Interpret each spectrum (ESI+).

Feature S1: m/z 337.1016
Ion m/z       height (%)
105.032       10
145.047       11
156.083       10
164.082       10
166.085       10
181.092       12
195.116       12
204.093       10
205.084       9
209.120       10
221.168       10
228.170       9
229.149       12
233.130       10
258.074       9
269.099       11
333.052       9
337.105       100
Tentative composition C18H18NaO5+. Another ion of the same compound would help confirm this. Retention time: 0.9 min.

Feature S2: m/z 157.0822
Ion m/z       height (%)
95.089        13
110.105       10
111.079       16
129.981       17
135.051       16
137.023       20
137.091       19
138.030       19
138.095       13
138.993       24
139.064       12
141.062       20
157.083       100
Tentative composition C6H14NaO3+. A better scan would help confirm this. Some main peaks are unassigned, so the spectrum may be mixed. Retention time: 0.9 min.

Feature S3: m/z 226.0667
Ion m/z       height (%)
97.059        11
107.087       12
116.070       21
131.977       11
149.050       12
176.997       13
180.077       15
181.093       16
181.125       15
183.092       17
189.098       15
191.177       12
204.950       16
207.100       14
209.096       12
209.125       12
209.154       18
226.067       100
Tentative composition C8H13NNaO5+. Another ion of the same compound would help confirm this. Some main peaks are unassigned, so the spectrum may be mixed. Retention time: 0.8 min.

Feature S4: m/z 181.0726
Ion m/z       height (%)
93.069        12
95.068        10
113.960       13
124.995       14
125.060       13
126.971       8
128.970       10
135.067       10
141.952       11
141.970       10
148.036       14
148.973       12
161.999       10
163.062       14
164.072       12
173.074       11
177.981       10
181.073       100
Composition C7H9N4O2+; not identified further. A better scan would help confirm this. Retention time: 0.9 min.

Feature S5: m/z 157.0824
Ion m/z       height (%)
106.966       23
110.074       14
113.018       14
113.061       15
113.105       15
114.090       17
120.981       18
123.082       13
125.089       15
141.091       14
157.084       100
Tentative composition C6H14NaO3+. A better scan would help confirm this. Retention time: 0.9 min.

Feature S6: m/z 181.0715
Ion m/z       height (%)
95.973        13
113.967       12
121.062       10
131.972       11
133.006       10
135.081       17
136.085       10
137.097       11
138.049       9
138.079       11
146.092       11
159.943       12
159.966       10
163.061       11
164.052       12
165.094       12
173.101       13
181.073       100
Tentative composition C7H9N4O2+. A better scan would help confirm this. Some main peaks are unassigned, so the spectrum may be mixed. Retention time: 0.9 min.

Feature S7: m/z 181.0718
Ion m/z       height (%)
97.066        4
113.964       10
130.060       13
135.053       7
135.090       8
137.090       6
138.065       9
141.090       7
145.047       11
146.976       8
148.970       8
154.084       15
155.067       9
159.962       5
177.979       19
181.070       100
Tentative composition C7H9N4O2+. A better scan would help confirm this. Retention time: 0.8 min.

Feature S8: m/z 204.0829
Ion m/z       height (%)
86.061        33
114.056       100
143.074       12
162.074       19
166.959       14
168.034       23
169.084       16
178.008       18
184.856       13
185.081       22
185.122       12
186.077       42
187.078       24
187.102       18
Neutral losses: C2H2O to 162.074. Fragments with one fitting formula: 114.056 C5H8NO2+, 86.061 C4H8NO+. Retention time: 0.9 min.

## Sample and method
Sample origin: Homo sapiens
Instrument: maXis
Study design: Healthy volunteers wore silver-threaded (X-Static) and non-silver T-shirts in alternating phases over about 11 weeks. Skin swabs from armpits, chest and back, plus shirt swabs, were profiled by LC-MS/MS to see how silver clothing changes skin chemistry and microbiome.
Sample metadata: method: reverse phase C18, positive ESI, Maxis Impact II; clinical group: healthy; material: skin swab, lower back; time: Week 4
Project: Lululemon clothes study
Keywords: clothes, beauty
